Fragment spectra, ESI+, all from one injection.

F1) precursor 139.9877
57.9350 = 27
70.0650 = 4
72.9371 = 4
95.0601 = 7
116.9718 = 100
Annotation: Reads as inorganic or metal-containing ion. Estimated probability 0.80. Observed at 1.0 min.

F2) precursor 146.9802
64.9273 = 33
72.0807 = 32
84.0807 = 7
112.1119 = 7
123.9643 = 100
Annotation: Reads as inorganic or metal-containing ion. This scan alone may not settle the call. Estimated probability 0.78. Observed at 1.0 min.

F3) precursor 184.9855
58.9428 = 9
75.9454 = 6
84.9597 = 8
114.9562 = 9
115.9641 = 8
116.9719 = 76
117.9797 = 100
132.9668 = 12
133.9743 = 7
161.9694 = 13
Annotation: Reads as inorganic or metal-containing ion. Estimated probability 0.80. Observed at 1.1 min.

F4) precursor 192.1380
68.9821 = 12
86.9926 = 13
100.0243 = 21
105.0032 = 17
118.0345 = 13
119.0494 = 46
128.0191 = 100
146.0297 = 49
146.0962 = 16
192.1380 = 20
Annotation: The ion is C12H18NO+. Some main peaks are unassigned, so the spectrum may be mixed. Observed at 1.0 min.

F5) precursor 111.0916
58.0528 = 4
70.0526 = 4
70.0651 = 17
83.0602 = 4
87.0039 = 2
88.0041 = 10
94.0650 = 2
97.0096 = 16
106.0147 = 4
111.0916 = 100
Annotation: The ion is C6H11N2+. Observed at 1.0 min.

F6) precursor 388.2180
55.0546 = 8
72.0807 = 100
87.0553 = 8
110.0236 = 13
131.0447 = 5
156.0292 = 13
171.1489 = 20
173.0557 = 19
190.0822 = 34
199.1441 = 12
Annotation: Ion C16H30N5O6+, likely [M+H]+ of C16H29N5O6; structure open. Estimated probability 0.80. Observed at 1.1 min.
Annotated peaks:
199.1441: C10H19N2O2+
190.0822: C6H12N3O4+
173.0557: C6H9N2O4+
171.1489: C9H19N2O+
156.0292: C6H6NO4+
131.0447: C4H7N2O3+
110.0236: C5H4NO2+
87.0553: C3H7N2O+
72.0807: C4H10N+
55.0546: C4H7+
Candidates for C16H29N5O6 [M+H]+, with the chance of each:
CC(C)C(N)C(=O)NC(C(=O)NC(CC(N)=O)C(=O)NCC(=O)O)C(C)C (in silico): 0.06
CC(C)C(N)C(=O)NC(C(=O)NCC(=O)NC(CC(N)=O)C(=O)O)C(C)C (in silico): 0.04
none of these: 0.90

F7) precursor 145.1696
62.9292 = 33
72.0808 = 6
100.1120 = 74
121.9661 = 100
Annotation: Ion C8H21N2+, likely [M+H]+ of C8H20N2; structure open. Some main peaks are unassigned, so the spectrum may be mixed. Observed at 1.0 min.

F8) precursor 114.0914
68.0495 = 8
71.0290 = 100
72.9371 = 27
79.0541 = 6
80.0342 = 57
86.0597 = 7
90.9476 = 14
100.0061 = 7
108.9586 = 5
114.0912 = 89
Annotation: Tentative composition C6H12NO+. Some main peaks are unassigned, so the spectrum may be mixed. Observed at 1.0 min.

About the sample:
Species: Mus musculus
MS platform: Q Exactive
Study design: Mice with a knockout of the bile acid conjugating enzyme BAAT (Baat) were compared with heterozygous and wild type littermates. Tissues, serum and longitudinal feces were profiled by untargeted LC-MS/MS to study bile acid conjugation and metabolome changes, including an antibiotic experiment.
Material: gallbladder
Extract: 70% methanol
Project: BAAT knockout mouse metabolome
Keywords: Mouse, bile acid, BAAT
